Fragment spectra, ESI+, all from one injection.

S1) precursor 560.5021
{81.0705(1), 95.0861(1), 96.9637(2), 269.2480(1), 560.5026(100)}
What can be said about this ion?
The ion is C34H67NNaO3+. Another ion of the same compound would help confirm this. tR 681 s. CE 27.5.

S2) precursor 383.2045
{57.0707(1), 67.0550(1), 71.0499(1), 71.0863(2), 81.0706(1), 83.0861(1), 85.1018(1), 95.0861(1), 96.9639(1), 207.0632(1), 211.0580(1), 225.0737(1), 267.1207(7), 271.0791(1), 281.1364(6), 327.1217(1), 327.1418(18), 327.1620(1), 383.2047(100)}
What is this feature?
[M+Na]+ of C18H32O7, probably Tributyl citrate, CCCCOC(=O)CC(O)(CC(=O)OCCCC)C(=O)OCCCC. Likely class: Carboxylic acids and derivatives. tR 680 s. CE 27.5.
Assigned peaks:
m/z 57.0707 C4H9+ (*CCCC)
m/z 67.0550 C5H7+
m/z 71.0863 C5H11+
m/z 81.0706 C6H9+
m/z 85.1018 C6H13+
m/z 95.0861 C7H11+
m/z 207.0632 C9H12NaO4+
m/z 267.1207 C12H20NaO5+
m/z 271.0791 C10H16NaO7+
m/z 281.1364 C13H22NaO5+
m/z 327.1418 C14H24NaO7+
m/z 383.2047 precursor
Chance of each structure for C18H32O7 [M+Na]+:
88% Tributyl citrate, CCCCOC(=O)CC(O)(CC(=O)OCCCC)C(=O)OCCCC
6% tris(2-methylpropyl) 2-hydroxypropane-1,2,3-tricarboxylate, CC(C)COC(=O)CC(O)(CC(=O)OCC(C)C)C(=O)OCC(C)C
6% none of these

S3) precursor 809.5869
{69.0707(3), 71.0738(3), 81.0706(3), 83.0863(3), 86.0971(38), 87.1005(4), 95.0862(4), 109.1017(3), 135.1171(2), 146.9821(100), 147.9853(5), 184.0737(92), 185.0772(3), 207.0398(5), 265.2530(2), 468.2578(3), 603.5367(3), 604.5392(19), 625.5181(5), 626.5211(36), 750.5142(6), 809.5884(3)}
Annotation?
Ion formula probably C44H84NNaO8P+. Likely class: Glycerophospholipids. The selected precursor is its M+1 isotope peak. tR 679 s. CE 27.5.

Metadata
Sample origin: Homo sapiens
Instrument: Thermo Q Exactive Orbitrap
This injection: extract: acetonitrile phase (polar lipids); material: adipose tissue; clinical group: healthy; extraction phase: ACN; sample source: Gluteal WAT; chromatography: Reversed phase; Thermo Accucore C18 (150 x 2.1mm,2.6um)
Dataset: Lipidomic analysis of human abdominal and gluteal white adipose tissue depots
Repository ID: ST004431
